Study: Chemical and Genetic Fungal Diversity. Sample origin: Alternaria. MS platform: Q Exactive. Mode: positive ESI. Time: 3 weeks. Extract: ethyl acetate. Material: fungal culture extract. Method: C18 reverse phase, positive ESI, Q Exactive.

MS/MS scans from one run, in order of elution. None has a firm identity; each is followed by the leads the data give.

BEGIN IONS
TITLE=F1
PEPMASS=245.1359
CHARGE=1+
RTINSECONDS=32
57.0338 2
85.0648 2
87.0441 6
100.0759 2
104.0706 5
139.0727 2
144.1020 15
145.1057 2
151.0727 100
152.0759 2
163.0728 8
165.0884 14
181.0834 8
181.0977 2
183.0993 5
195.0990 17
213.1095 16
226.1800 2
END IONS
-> Tentative composition C8H17N6O3+. A better scan would help confirm this.
Assigned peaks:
  87.0441: C4H7O2+
  104.0706: C4H10NO2+
  163.0728: C6H7N6+ (C2H10O3 lost)
  165.0884: C6H9N6+ (C2H8O3 lost)
  181.0834: C6H9N6O+ (C2H8O2 lost)
  183.0993: C6H11N6O+ (C2H6O2 lost)
  195.0990: C7H11N6O+ (CH6O2 lost)
  213.1095: C7H13N6O2+ (CH4O lost)
Possible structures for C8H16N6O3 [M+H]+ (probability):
  COCNc1nc(NCO)nc(NCOC)n1, p=0.25
  COCN(COC)c1nc(N)nc(NCO)n1, p=0.11
  something else, p=0.64

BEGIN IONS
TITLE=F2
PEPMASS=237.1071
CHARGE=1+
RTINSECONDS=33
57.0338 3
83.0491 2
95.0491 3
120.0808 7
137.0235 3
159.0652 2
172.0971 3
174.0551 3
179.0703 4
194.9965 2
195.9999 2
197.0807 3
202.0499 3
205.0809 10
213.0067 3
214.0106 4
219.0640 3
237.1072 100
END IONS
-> Precursor loses CH4O to 205.0809. Low-mass fragments fit 172.0971 C8H14NO3+, 159.0652 C7H11O4+, 120.0808 C8H10N+, 95.0491 C6H7O+, 83.0491 C5H7O+, 57.0338 C3H5O+.

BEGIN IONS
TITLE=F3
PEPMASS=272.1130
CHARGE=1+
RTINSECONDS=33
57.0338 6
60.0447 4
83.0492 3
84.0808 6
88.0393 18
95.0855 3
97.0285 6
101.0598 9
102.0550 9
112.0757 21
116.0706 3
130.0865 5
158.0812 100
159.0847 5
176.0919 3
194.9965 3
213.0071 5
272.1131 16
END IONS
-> Tentative composition C12H18NO6+.
Assigned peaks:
  57.0338: C3H5O+
  84.0808: C5H10N+
  88.0393: C3H6NO2+
  97.0285: C5H5O2+
  101.0598: C5H9O2+
  102.0550: C4H8NO2+
  112.0757: C6H10NO+
  130.0865: C6H12NO2+
  158.0812: C7H12NO3+
  272.1131: C12H18NO6+ precursor

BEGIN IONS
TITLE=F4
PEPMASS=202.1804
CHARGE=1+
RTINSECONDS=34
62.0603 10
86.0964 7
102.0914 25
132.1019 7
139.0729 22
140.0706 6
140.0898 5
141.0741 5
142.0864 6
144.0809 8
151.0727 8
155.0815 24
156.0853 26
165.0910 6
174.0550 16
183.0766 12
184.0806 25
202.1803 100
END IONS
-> Tentative composition C11H24NO2+.

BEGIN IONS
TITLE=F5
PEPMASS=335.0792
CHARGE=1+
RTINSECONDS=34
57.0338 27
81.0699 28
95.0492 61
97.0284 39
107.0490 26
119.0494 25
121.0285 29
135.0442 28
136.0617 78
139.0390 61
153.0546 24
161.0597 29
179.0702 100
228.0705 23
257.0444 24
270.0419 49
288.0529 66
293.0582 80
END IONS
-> Reads as metal adduct ion.

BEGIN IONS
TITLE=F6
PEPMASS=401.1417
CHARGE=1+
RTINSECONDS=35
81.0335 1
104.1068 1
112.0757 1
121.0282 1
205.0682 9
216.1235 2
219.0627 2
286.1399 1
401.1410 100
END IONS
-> Low-mass fragments fit 112.0757 C6H10NO+, 104.1068 C5H14NO+, 81.0335 C5H5O+.

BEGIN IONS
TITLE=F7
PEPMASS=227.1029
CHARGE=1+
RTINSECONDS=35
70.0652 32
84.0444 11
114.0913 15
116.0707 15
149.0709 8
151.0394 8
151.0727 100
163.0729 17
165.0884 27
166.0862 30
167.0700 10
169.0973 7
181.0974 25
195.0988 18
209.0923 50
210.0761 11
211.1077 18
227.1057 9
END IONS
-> Likely formula C10H14N2O4 ([M+H]+, ion C10H15N2O4+).
Assigned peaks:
  70.0652: C4H8N+
  84.0444: C4H6NO+
  114.0913: C6H12NO+
  116.0707: C5H10NO2+
  149.0709: C8H9N2O+ (C2H6O3 lost)
  151.0394: C8H7O3+ (C2H8N2O lost)
  166.0862: C9H12NO2+ (CH3NO2 lost)
  167.0700: C9H11O3+ (CH4N2O lost)
  169.0973: C8H13N2O2+ (C2H2O2 lost)
  181.0974: C9H13N2O2+ (CH2O2 lost)
  209.0923: C10H13N2O3+ (H2O lost)
  210.0761: C10H12NO4+ (NH3 lost)
Possible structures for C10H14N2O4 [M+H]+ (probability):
  PyroGlu-Pro, O=C1CCC(C(=O)N2CCCC2C(=O)O)N1, p=0.10
  Cyclo(Pro-Glu), O=C(O)CCC1NC(=O)C2CCCN2C1=O, p=0.04
  something else, p=0.86

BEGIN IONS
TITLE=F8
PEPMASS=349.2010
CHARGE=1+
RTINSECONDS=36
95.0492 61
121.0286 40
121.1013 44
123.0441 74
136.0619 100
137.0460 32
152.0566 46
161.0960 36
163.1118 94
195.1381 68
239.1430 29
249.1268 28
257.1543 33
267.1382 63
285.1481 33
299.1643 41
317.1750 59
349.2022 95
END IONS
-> Likely formula C20H28O5 ([M+H]+, ion C20H29O5+).
Assigned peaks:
  95.0492: C6H7O+
  121.0286: C7H5O2+
  121.1013: C9H13+
  123.0441: C7H7O2+
  161.0960: C11H13O+
  163.1118: C11H15O+
  195.1381: C12H19O2+
  239.1430: C17H19O+
  249.1268: C18H17O+
  257.1543: C17H21O2+ (C3H8O3 lost)
  267.1382: C18H19O2+ (C2H10O3 lost)
  285.1481: C18H21O3+ (C2H8O2 lost)
  299.1643: C19H23O3+ (CH6O2 lost)
  317.1750: C19H25O4+ (CH4O lost)
  349.2022: C20H29O5+ precursor

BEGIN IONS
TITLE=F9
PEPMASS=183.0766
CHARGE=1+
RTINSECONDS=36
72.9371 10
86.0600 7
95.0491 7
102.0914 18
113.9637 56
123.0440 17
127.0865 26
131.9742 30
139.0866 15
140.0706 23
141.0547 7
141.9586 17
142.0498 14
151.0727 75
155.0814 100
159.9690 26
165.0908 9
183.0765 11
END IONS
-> Tentatively 4-(3-methyl-2,5-dioxoimidazolidin-1-yl)butanoic acid, CN1CC(=O)N(CCCC(=O)O)C1=O or a related isomer (C8H12N2O4, [M+H-H2O]+).

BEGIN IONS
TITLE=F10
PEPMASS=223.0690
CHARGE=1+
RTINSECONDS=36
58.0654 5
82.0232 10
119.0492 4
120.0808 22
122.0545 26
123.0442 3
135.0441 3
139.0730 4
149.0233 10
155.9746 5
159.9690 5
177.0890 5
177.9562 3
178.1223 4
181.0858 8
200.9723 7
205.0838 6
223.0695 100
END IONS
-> Composition C8H12N2NaO4+; not identified further. This ion alone may not settle the call.

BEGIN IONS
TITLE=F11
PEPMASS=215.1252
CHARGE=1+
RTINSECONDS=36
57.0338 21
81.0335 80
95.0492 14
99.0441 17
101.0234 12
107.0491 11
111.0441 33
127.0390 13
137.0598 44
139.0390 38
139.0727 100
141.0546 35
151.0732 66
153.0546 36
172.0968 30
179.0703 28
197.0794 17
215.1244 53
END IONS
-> [M+H]+ of C7H14N6O2; best candidate, uncertain: 2-N,4-N-bis(methoxymethyl)-1,3,5-triazine-2,4,6-triamine, COCNc1nc(N)nc(NCOC)n1. Likely class: Triazines. A better scan would help confirm this.
Assigned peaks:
  57.0338: C3H5O+
  215.1244: C7H15N6O2+ precursor
Possible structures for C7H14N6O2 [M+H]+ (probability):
  2-N,4-N-bis(methoxymethyl)-1,3,5-triazine-2,4,6-triamine, COCNc1nc(N)nc(NCOC)n1, p=0.61
  2-N,2-N-bis(methoxymethyl)-1,3,5-triazine-2,4,6-triamine, COCN(COC)c1nc(N)nc(N)n1, p=0.09
  something else, p=0.30

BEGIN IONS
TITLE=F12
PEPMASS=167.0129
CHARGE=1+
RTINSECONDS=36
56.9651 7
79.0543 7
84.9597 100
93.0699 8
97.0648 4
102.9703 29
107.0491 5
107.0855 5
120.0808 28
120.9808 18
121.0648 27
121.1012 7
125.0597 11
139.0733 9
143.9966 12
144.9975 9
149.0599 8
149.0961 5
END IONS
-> Probably not a sample metabolite as such: calcium adduct ion, CaC5H7N2O2+. A better scan would help confirm this.

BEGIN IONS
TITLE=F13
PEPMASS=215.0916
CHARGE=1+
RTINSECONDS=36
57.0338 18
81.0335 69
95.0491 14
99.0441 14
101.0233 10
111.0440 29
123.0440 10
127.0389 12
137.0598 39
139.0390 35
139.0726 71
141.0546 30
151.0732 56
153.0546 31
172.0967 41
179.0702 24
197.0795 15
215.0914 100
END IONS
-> Likely formula C10H14O5 ([M+H]+, ion C10H15O5+).
Assigned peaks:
  57.0338: C3H5O+
  81.0335: C5H5O+
  95.0491: C6H7O+
  99.0441: C5H7O2+
  101.0233: C4H5O3+
  111.0440: C6H7O2+
  123.0440: C7H7O2+ (C3H8O3 lost)
  127.0389: C6H7O3+ (C4H8O2 lost)
  137.0598: C8H9O2+ (C2H6O3 lost)
  139.0390: C7H7O3+ (C3H8O2 lost)
  141.0546: C7H9O3+ (C3H6O2 lost)
  153.0546: C8H9O3+ (C2H6O2 lost)
  179.0702: C10H11O3+ (2 H2O lost)
  215.0914: C10H15O5+ precursor

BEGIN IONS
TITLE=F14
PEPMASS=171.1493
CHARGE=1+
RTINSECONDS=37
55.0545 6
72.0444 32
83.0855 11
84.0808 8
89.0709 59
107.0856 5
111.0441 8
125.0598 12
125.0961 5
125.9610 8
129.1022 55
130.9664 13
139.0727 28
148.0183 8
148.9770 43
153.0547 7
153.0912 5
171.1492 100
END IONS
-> Likely formula C9H18N2O ([M+H]+, ion C9H19N2O+).
Assigned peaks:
  55.0545: C4H7+
  72.0444: C3H6NO+ (C6H13N lost)
  83.0855: C6H11+ (C3H8N2O lost)
  84.0808: C5H10N+ (C4H9NO lost)
  89.0709: C3H9N2O+ (C6H10 lost)
  107.0856: C8H11+ (CH8N2O lost)
  125.0961: C8H13O+ (CH6N2 lost)
  129.1022: C6H13N2O+ (C3H6 lost)
  171.1492: C9H19N2O+ precursor
Possible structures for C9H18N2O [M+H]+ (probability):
  3-Cyclohexyl-1,1-dimethylurea, CN(C)C(=O)NC1CCCCC1, p=0.18
  something else, p=0.82

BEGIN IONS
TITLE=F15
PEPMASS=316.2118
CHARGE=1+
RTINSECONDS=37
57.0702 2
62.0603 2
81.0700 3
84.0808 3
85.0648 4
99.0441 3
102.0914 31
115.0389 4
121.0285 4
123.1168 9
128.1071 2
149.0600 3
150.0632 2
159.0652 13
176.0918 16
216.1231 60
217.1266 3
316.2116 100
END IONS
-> [M+H]+ of C16H29NO5; best candidate, uncertain: COC(=O)CCC(=O)OCCN1C(C)(C)CC(O)CC1(C)C.
Assigned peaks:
  81.0700: C6H9+
  84.0808: C5H10N+
  85.0648: C5H9O+
  99.0441: C5H7O2+
  102.0914: C5H12NO+
  115.0389: C5H7O3+
  121.0285: C7H5O2+
  123.1168: C9H15+
  149.0600: C9H9O2+
  159.0652: C7H11O4+
  176.0918: C7H14NO4+
  216.1231: C10H18NO4+
  316.2116: C16H30NO5+ precursor
Possible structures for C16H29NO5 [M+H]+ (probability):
  COC(=O)CCC(=O)OCCN1C(C)(C)CC(O)CC1(C)C, p=0.63
  C=C(CC(=O)OC)OOCCN1C(C)(C)CC(O)CC1(C)C, p=0.06
  COC(=O)CCC(=O)OCCN1C(C)(C)CCC(O)C1(C)C, p=0.03
  something else, p=0.28

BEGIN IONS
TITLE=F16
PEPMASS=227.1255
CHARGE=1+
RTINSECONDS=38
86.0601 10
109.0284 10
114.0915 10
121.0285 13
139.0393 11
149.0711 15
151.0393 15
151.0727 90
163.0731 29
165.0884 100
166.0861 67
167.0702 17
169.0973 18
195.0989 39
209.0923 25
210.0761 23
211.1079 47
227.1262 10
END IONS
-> Composition C10H20NaO4+; not identified further. This ion alone may not settle the call.

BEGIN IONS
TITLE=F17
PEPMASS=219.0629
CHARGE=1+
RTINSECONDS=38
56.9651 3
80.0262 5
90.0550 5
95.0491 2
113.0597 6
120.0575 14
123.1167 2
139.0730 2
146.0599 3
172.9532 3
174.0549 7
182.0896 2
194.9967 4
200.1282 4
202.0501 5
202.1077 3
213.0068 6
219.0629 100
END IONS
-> Tentative composition C10H12NaO4+. A better scan would help confirm this.

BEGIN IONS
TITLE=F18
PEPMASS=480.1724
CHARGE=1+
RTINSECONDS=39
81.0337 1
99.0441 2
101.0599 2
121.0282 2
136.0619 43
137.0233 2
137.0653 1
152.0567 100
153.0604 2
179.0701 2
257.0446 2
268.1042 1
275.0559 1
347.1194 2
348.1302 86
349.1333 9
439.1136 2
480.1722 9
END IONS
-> Precursor loses C5H8O4 to 348.1302. Low-mass fragments fit 136.0619 C5H6N5+. Tentative formulas, best first: C20H26N5O9+ (86% of fragment height).

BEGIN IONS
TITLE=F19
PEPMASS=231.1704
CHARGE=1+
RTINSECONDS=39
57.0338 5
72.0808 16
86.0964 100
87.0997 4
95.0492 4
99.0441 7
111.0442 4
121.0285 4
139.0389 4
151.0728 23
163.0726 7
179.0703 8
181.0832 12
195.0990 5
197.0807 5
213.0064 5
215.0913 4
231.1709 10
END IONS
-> Likely formula C11H22N2O3 ([M+H]+, ion C11H23N2O3+). Likely class: Carboxylic acids and derivatives.
Assigned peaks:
  57.0338: C3H5O+
  72.0808: C4H10N+
  86.0964: C5H12N+
  95.0492: C6H7O+
  99.0441: C5H7O2+
  231.1709: C11H23N2O3+ precursor
Possible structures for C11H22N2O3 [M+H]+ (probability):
  H-Ile-Val-OH, CCC(C)C(N)C(=O)NC(C(=O)O)C(C)C, p=0.06
  Leucylvaline, CC(C)CC(N)C(=O)NC(C(=O)O)C(C)C, p=0.04
  something else, p=0.90

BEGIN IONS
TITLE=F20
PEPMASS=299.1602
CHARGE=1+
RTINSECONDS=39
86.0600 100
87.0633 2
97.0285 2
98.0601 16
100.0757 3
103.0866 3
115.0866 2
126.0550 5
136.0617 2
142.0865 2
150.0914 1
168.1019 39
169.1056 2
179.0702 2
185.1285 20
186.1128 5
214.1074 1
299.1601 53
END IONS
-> Tentative composition C14H23N2O5+.
Assigned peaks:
  86.0600: C4H8NO+
  98.0601: C5H8NO+
  126.0550: C6H8NO2+
  168.1019: C9H14NO2+
  185.1285: C9H17N2O2+
  186.1128: C9H16NO3+
  299.1601: C14H23N2O5+ precursor

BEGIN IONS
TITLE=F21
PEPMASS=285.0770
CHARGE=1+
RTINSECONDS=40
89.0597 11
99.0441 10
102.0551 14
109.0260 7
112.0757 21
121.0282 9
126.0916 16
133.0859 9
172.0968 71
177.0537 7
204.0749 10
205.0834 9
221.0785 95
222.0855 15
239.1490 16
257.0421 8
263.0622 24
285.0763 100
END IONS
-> Low-mass fragments fit 133.0859 C6H13O3+, 126.0916 C7H12NO+, 112.0757 C6H10NO+, 102.0551 C4H8NO2+, 99.0441 C5H7O2+, 89.0597 C4H9O2+.

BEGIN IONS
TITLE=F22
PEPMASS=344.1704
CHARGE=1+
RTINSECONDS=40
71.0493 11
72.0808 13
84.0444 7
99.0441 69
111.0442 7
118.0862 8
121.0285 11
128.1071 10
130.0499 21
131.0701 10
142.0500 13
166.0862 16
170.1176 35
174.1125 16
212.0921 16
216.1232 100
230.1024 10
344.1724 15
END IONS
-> Likely formula C16H25NO7 ([M+H]+, ion C16H26NO7+).
Assigned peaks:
  71.0493: C4H7O+
  72.0808: C4H10N+
  84.0444: C4H6NO+
  99.0441: C5H7O2+
  111.0442: C6H7O2+
  118.0862: C5H12NO2+
  121.0285: C7H5O2+
  128.1071: C7H14NO+
  130.0499: C5H8NO3+
  131.0701: C6H11O3+
  142.0500: C6H8NO3+
  166.0862: C9H12NO2+
  170.1176: C9H16NO2+
  174.1125: C8H16NO3+
  212.0921: C10H14NO4+
  216.1232: C10H18NO4+
  230.1024: C10H16NO5+
  344.1724: C16H26NO7+ precursor

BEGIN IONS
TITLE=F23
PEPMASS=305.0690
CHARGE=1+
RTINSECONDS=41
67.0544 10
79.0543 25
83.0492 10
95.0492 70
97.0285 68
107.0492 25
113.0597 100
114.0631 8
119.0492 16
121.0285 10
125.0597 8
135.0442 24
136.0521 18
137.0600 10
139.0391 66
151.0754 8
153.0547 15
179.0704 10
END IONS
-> Tentative composition C12H17O7S+. This ion alone may not settle the call.
Assigned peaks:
  67.0544: C5H7+
  79.0543: C6H7+
  83.0492: C5H7O+
  95.0492: C6H7O+
  97.0285: C5H5O2+
  107.0492: C7H7O+
  113.0597: C6H9O2+
  119.0492: C8H7O+
  121.0285: C7H5O2+
  125.0597: C7H9O2+
  135.0442: C8H7O2+
  136.0521: C8H8O2+•
  137.0600: C8H9O2+
  139.0391: C7H7O3+
  151.0754: C9H11O2+
  153.0547: C8H9O3+
  179.0704: C10H11O3+

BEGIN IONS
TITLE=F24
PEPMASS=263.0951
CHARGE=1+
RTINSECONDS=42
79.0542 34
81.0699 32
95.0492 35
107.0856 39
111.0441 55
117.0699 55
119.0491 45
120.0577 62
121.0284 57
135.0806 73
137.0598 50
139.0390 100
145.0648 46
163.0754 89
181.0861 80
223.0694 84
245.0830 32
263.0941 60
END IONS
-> Low-mass fragments fit 135.0806 C9H11O+, 117.0699 C9H9+, 111.0441 C6H7O2+, 107.0856 C8H11+, 95.0492 C6H7O+, 81.0699 C6H9+, 79.0542 C6H7+.

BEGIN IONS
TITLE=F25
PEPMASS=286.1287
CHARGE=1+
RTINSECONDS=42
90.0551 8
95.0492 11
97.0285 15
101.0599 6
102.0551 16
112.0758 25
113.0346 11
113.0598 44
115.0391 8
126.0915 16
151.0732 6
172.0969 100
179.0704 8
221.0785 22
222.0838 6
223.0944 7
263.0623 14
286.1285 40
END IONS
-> Likely formula C13H19NO6 ([M+H]+, ion C13H20NO6+). A better scan would help confirm this.
Assigned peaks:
  90.0551: C3H8NO2+
  95.0492: C6H7O+
  97.0285: C5H5O2+
  101.0599: C5H9O2+
  102.0551: C4H8NO2+
  112.0758: C6H10NO+
  113.0598: C6H9O2+
  115.0391: C5H7O3+
  126.0915: C7H12NO+
  172.0969: C8H14NO3+
  179.0704: C10H11O3+
  286.1285: C13H20NO6+ precursor
